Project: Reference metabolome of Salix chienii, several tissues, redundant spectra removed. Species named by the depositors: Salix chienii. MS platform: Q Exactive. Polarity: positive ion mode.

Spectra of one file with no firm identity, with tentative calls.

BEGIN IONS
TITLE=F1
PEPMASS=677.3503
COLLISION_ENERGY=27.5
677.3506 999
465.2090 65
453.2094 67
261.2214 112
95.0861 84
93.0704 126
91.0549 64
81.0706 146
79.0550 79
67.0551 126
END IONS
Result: Ion formula probably C34H54NaO12+. Confidence 0.63.
Peak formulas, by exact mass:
  677.3506 precursor
  465.2090 C22H34NaO9+
  453.2094 C21H34NaO9+
  261.2214 C18H29O+
  95.0861 C7H11+
  93.0704 C7H9+
  91.0549 C7H7+
  81.0706 C6H9+
  79.0550 C6H7+
  67.0551 C5H7+

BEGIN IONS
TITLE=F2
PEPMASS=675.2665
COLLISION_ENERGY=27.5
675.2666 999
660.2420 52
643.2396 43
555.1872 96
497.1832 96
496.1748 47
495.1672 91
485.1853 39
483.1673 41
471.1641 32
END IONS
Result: Precursor loses CH4O to 643.2396. Tentative formulas, best first: C35H39N4O10+ (score 0.08, explains 93%).

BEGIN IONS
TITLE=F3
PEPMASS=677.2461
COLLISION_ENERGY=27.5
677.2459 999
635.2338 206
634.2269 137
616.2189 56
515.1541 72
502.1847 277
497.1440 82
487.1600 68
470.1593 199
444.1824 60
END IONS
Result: Tentative formulas, best first: C34H37N4O11+ (score 0.13, explains 100%).

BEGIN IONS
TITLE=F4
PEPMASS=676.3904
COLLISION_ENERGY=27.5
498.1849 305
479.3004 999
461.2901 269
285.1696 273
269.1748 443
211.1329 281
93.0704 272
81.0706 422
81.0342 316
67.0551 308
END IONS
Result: C33H58NO13+; most likely C33H54O13 as [M+NH4]+. No structure assigned. Confidence 0.82.
Peak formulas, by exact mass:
  479.3004 C27H43O7+
  285.1696 C15H25O5+
  269.1748 C15H25O4+
  211.1329 C12H19O3+
  93.0704 C7H9+
  81.0706 C6H9+
  81.0342 C5H5O+
  67.0551 C5H7+

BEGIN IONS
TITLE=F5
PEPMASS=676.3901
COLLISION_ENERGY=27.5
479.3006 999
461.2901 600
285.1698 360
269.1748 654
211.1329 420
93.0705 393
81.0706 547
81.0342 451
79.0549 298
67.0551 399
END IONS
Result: C33H58NO13+; most likely C33H54O13 as [M+NH4]+. No structure assigned. Confidence 0.83.
Peak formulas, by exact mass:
  479.3006 C27H43O7+
  285.1698 C15H25O5+
  269.1748 C15H25O4+
  211.1329 C12H19O3+
  93.0705 C7H9+
  81.0706 C6H9+
  81.0342 C5H5O+
  79.0549 C6H7+
  67.0551 C5H7+

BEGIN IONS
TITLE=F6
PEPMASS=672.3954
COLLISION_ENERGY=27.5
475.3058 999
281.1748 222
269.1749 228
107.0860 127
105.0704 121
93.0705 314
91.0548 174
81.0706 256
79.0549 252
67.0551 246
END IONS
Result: C34H58NO12+; most likely C34H54O12 as [M+NH4]+. No structure assigned. Confidence 0.87.
Peak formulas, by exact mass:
  475.3058 C28H43O6+
  281.1748 C16H25O4+
  269.1749 C15H25O4+
  107.0860 C8H11+
  105.0704 C8H9+
  93.0705 C7H9+
  91.0548 C7H7+
  81.0706 C6H9+
  79.0549 C6H7+
  67.0551 C5H7+

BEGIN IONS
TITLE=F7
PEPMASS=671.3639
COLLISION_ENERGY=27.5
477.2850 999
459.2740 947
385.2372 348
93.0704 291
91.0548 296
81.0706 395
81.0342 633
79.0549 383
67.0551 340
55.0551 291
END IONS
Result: C34H55O13+; most likely C34H54O13 as [M+H]+. No structure assigned. Confidence 0.76.
Peak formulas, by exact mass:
  477.2850 C27H41O7+
  459.2740 C27H39O6+
  385.2372 C24H33O4+
  93.0704 C7H9+
  91.0548 C7H7+
  81.0706 C6H9+
  81.0342 C5H5O+
  79.0549 C6H7+
  67.0551 C5H7+
  55.0551 C4H7+

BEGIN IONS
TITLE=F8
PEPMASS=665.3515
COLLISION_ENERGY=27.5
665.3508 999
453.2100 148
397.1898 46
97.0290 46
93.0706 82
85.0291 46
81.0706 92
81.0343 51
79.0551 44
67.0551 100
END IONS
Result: C33H54NaO12+; most likely C33H54O12 as [M+Na]+. No structure assigned. Confidence 0.76.
Peak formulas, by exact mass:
  665.3508 precursor
  453.2100 C21H34NaO9+
  97.0290 C5H5O2+
  93.0706 C7H9+
  85.0291 C4H5O2+
  81.0706 C6H9+
  81.0343 C5H5O+
  79.0551 C6H7+
  67.0551 C5H7+

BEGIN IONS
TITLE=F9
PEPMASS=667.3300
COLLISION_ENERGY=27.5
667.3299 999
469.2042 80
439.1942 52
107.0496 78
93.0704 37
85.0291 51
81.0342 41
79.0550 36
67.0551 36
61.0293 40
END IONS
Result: Ion formula probably C32H52NaO13+. Confidence 0.59.
Peak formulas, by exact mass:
  667.3299 precursor
  469.2042 C21H34NaO10+
  439.1942 C20H32NaO9+
  107.0496 C7H7O+
  93.0704 C7H9+
  85.0291 C4H5O2+
  81.0342 C5H5O+
  79.0550 C6H7+
  67.0551 C5H7+
  61.0293 C2H5O2+

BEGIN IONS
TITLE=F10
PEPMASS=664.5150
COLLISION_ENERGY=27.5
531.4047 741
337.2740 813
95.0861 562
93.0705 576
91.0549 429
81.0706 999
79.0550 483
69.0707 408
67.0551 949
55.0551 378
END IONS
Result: Ion formula probably C39H70NO7+.
Peak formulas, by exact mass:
  531.4047 C33H55O5+
  337.2740 C21H37O3+
  95.0861 C7H11+
  93.0705 C7H9+
  91.0549 C7H7+
  81.0706 C6H9+
  79.0550 C6H7+
  69.0707 C5H9+
  67.0551 C5H7+
  55.0551 C4H7+

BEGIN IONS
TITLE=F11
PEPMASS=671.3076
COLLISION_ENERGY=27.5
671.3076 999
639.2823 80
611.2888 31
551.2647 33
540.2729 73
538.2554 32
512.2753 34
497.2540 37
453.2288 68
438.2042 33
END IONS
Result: C37H43N4O8+; most likely C37H42N4O8 as [M+H]+. No structure assigned. Confidence 0.83.
Structure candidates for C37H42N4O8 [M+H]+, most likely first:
  CCC1c2cc3[nH]c(c(C(=O)C(=O)OC)c4nc(cc5[nH]c(cc(n2)C1C)c(C(C)=O)c5C)C(C)C4CCC(=O)OC)c(C(=O)OC)c3C 11%
  CCc1c(C(=O)OC)c2[nH]c1cc1nc(cc3[nH]c(cc4nc(c2CC(=O)OC)C(CCC(=O)OC)C4C)c(C)c3C=O)C(=O)C1(C)CC 8%
  none of these 81%
Peak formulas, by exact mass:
  671.3076 precursor
  639.2823 C36H39N4O7+
  611.2888 C35H39N4O6+
  538.2554 C29H36N3O7+
  512.2753 C28H38N3O6+
  438.2042 C24H28N3O5+

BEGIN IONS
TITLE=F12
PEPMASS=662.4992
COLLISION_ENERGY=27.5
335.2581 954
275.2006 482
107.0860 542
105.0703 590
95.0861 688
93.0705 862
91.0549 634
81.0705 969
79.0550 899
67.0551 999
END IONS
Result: Ion formula probably C39H68NO7+. Confidence 0.59.
Peak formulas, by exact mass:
  335.2581 C21H35O3+
  275.2006 C18H27O2+
  107.0860 C8H11+
  105.0703 C8H9+
  95.0861 C7H11+
  93.0705 C7H9+
  91.0549 C7H7+
  81.0705 C6H9+
  79.0550 C6H7+
  67.0551 C5H7+

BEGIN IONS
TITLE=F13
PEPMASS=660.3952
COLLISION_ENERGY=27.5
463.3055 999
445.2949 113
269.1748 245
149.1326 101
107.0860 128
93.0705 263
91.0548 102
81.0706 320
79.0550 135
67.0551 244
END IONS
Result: C33H58NO12+; most likely C33H54O12 as [M+NH4]+. No structure assigned. Confidence 0.81.
Peak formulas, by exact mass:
  463.3055 C27H43O6+
  269.1748 C15H25O4+
  149.1326 C11H17+
  107.0860 C8H11+
  93.0705 C7H9+
  91.0548 C7H7+
  81.0706 C6H9+
  79.0550 C6H7+
  67.0551 C5H7+

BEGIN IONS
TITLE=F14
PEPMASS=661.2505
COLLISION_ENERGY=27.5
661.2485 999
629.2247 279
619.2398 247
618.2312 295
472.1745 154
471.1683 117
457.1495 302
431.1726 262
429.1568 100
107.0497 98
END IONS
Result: Precursor loses CH4O to 629.2247, C2H2O to 619.2398. By mass alone: 107.0497 C7H7O+.

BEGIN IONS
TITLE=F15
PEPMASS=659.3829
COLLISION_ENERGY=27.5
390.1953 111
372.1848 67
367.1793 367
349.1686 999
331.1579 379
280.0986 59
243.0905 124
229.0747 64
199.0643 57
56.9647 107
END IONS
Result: Tentative formulas, best first: C34H61O8P2+ (score 0.12, explains 95%).

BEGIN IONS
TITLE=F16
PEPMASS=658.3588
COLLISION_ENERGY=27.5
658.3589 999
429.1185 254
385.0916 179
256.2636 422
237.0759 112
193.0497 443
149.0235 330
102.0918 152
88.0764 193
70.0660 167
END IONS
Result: Tentative formulas, best first: C36H52NO10+ (score 0.74, explains 96%). Under C36H52NO10+: peaks explained: 429.1185 C22H21O9+, 385.0916 C20H17O8+, 256.2636 C16H34NO+, 237.0759 C12H13O5+, 193.0497 C10H9O4+, 149.0235 C8H5O3+, 102.0918 C5H12NO+, 88.0764 C4H10NO+, 70.0660 C4H8N+.

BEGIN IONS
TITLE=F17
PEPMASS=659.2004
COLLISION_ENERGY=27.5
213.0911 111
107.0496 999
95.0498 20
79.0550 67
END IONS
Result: By mass alone: 107.0496 C7H7O+, 79.0550 C6H7+.

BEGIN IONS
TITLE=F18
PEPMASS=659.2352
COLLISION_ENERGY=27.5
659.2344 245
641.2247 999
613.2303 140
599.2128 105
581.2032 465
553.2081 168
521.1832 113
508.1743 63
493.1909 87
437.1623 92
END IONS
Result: Likely Cc1c(CCC(=O)O)c2cc3[nH]c(cc4nc(cc5nc(cc1[nH]2)C(=O)C5(C)CC(=O)O)C(=O)C4(C)CC(=O)O)c(C)c3CCC(=O)O (C34H34N4O10, [M+H]+). Confidence 0.73.
Structure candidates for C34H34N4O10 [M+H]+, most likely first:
  Cc1c(CCC(=O)O)c2cc3[nH]c(cc4nc(cc5nc(cc1[nH]2)C(=O)C5(C)CC(=O)O)C(=O)C4(C)CC(=O)O)c(C)c3CCC(=O)O 73%
  none of these 27%
Peak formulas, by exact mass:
  659.2344 precursor
  641.2247 C34H33N4O9+
  613.2303 C33H33N4O8+
  599.2128 C32H31N4O8+
  581.2032 C32H29N4O7+

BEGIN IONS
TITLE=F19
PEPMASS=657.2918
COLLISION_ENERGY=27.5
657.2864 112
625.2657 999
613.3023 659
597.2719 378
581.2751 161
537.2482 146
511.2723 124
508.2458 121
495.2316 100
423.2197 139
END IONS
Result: C36H41N4O8+; most likely C36H40N4O8 as [M+H]+. No structure assigned. Likely class: Tetrapyrroles and derivatives. Confidence 0.76.
Peak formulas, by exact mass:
  657.2864 precursor
  625.2657 C35H37N4O7+
  613.3023 C35H41N4O6+
  597.2719 C34H37N4O6+
  581.2751 C34H37N4O5+
  508.2458 C28H34N3O6+
  495.2316 C34H29N3O+•
  423.2197 C27H27N4O+

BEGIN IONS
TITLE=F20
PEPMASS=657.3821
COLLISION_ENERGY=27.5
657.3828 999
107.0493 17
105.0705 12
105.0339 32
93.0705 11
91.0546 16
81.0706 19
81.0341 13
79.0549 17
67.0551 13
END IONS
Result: By mass alone: 107.0493 C7H7O+, 105.0705 C8H9+, 93.0705 C7H9+, 91.0546 C7H7+, 81.0706 C6H9+, 81.0341 C5H5O+, 79.0549 C6H7+, 67.0551 C5H7+. Commonly read as 91.0546 (benzyl or tropylium), though other structures fit. Tentative formulas, best first: C32H58NaO12+ (score 0.10, explains 96%); C38H57O7S+ (score 0.09, explains 96%).

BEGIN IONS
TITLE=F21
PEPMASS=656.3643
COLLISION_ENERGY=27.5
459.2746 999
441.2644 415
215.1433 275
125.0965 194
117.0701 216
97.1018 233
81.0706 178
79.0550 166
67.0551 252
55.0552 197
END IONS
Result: C33H54NO12+; most likely C33H50O12 as [M+NH4]+. No structure assigned. Confidence 0.81.
Peak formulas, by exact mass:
  459.2746 C27H39O6+
  215.1433 C15H19O+
  125.0965 C8H13O+
  117.0701 C9H9+
  97.1018 C7H13+
  81.0706 C6H9+
  79.0550 C6H7+
  67.0551 C5H7+
  55.0552 C4H7+

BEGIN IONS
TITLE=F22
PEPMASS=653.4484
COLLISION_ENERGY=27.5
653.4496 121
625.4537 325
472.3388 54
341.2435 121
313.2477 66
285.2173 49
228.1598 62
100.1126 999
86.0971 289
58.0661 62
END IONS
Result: Tentatively Sporidesmolide II, CCC(C)C1N=C(O)C(C(C)C)OC(=O)C(CC(C)C)N(C)C(=O)C(C(C)C)N=C(O)C(C(C)C)OC(=O)C(CC(C)C)N=C1O or a related isomer (C34H60N4O8, [M+H]+). Confidence 0.61.
Structure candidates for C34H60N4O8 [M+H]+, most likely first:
  Sporidesmolide II, CCC(C)C1N=C(O)C(C(C)C)OC(=O)C(CC(C)C)N(C)C(=O)C(C(C)C)N=C(O)C(C(C)C)OC(=O)C(CC(C)C)N=C1O 61%
  CC(C)CC1NC(=O)C(C(C)C)NC(=O)C(C(C)C)OC(=O)C(CC(C)C)N(C)C(=O)C(C(C)C)NC(=O)C(CC(C)C)OC1=O 8%
  none of these 31%
Peak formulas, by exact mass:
  653.4496 precursor
  625.4537 C33H61N4O7+
  472.3388 C24H46N3O6+
  341.2435 C18H33N2O4+
  313.2477 C17H33N2O3+
  285.2173 C15H29N2O3+
  228.1598 C12H22NO3+
  100.1126 C6H14N+
  86.0971 C5H12N+
  58.0661 C3H8N+

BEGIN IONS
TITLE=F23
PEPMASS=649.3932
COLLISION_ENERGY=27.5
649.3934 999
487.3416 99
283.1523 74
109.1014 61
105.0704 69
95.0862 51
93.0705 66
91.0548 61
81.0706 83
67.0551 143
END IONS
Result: Precursor loses C6H10O5 to 487.3416. By mass alone: 109.1014 C8H13+, 105.0704 C8H9+, 95.0862 C7H11+, 93.0705 C7H9+, 91.0548 C7H7+, 81.0706 C6H9+, 67.0551 C5H7+. Commonly read as 91.0548 (benzyl or tropylium), though other structures fit. Tentative formulas, best first: C34H58NaO10+ (score 0.41, explains 96%).

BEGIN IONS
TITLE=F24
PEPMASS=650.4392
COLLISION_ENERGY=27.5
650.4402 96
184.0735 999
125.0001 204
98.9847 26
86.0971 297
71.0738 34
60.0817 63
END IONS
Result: Likely the lipid PC 25:1;O (C33H65NO9P, [M]+). Confidence 0.70.
Peak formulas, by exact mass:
  650.4402 precursor
  184.0735 C5H15NO4P+
  125.0001 C2H6O4P+
  86.0971 C5H12N+
  60.0817 C3H10N+

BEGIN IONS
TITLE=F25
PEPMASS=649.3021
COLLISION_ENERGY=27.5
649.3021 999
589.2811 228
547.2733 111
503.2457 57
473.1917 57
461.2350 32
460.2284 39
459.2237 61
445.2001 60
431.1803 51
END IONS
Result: Precursor loses C2H4O2 to 589.2811, C6H10O4 to 503.2457.

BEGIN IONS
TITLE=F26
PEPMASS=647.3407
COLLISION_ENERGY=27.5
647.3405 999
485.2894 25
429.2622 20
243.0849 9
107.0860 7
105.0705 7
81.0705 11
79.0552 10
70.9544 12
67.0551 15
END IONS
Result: C33H52NaO11+; most likely C33H52O11 as [M+Na]+. No structure assigned. Confidence 0.90.
Peak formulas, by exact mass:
  647.3405 precursor
  485.2894 C27H42NaO6+
  429.2622 C24H38NaO5+
  243.0849 C9H16NaO6+
  107.0860 C8H11+
  105.0705 C8H9+
  81.0705 C6H9+
  79.0552 C6H7+
  67.0551 C5H7+

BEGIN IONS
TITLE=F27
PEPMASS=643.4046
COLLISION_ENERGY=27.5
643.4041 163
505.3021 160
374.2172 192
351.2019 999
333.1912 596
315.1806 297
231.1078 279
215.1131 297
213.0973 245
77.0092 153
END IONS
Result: No annotation.

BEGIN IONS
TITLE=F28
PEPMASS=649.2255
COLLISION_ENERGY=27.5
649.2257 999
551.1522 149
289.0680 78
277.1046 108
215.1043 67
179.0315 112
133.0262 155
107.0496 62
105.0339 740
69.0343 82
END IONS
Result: Ion formula probably C33H38NaO12+. Confidence 0.83.
Peak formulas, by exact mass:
  649.2257 precursor
  551.1522 C27H28NaO11+
  289.0680 C13H14NaO6+
  277.1046 C13H18NaO5+
  215.1043 C12H16NaO2+
  179.0315 C7H8NaO4+
  133.0262 C6H6NaO2+
  107.0496 C7H7O+
  105.0339 C7H5O+
  69.0343 C4H5O+

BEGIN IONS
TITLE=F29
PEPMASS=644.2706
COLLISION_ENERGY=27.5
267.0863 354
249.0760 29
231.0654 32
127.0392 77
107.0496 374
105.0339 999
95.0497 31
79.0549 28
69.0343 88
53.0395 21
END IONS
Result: Tentative formulas, best first: C33H42NO12+ (score 0.54, explains 96%). Under C33H42NO12+: fragment formulas: 267.0863 C13H15O6+, 127.0392 C6H7O3+, 107.0496 C7H7O+, 105.0339 C7H5O+, 69.0343 C4H5O+.

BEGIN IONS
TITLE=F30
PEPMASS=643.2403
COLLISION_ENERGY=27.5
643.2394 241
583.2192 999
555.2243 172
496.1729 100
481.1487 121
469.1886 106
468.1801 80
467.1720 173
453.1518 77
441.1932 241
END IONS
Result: C34H35N4O9+; most likely C34H34N4O9 as [M+H]+. No structure assigned. Confidence 0.81.
Peak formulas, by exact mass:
  643.2394 precursor
  583.2192 C32H31N4O7+
  555.2243 C31H31N4O6+
  496.1729 C25H26N3O8+

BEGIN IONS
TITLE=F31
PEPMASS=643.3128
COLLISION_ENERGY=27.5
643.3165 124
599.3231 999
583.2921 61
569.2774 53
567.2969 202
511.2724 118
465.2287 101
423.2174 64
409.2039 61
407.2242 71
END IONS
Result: Ion formula probably C36H43N4O7+. Confidence 0.54.
Peak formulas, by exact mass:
  643.3165 precursor
  599.3231 C35H43N4O5+
  583.2921 C34H39N4O5+
  569.2774 C33H37N4O5+
  567.2969 C34H39N4O4+
  511.2724 C31H35N4O3+
  409.2039 C26H25N4O+

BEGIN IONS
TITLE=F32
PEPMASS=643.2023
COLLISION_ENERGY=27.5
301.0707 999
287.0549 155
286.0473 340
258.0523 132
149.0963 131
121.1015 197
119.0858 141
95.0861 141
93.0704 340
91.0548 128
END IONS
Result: Ion formula probably C32H35O14+. Confidence 0.66.
Peak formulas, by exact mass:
  301.0707 C16H13O6+
  287.0549 C15H11O6+
  286.0473 C15H10O6+•
  258.0523 C14H10O5+•
  149.0963 C10H13O+
  121.1015 C9H13+
  119.0858 C9H11+
  95.0861 C7H11+
  93.0704 C7H9+
  91.0548 C7H7+

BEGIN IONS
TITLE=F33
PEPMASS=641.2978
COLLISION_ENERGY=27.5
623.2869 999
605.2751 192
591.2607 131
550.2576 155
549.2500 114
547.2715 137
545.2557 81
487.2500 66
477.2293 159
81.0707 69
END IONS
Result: C36H41N4O7+; most likely C36H40N4O7 as [M+H]+. No structure assigned. Confidence 0.85.
Peak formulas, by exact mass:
  623.2869 C36H39N4O6+
  605.2751 C36H37N4O5+
  591.2607 C35H35N4O5+
  549.2500 C33H33N4O4+
  81.0707 C6H9+

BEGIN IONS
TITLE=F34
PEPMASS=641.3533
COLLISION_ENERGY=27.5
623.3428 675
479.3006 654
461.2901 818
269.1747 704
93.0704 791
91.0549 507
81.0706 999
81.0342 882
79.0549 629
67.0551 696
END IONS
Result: Ion formula probably C33H53O12+. Confidence 0.77.
Peak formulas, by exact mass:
  623.3428 C33H51O11+
  479.3006 C27H43O7+
  461.2901 C27H41O6+
  269.1747 C15H25O4+
  93.0704 C7H9+
  91.0549 C7H7+
  81.0706 C6H9+
  81.0342 C5H5O+
  79.0549 C6H7+
  67.0551 C5H7+
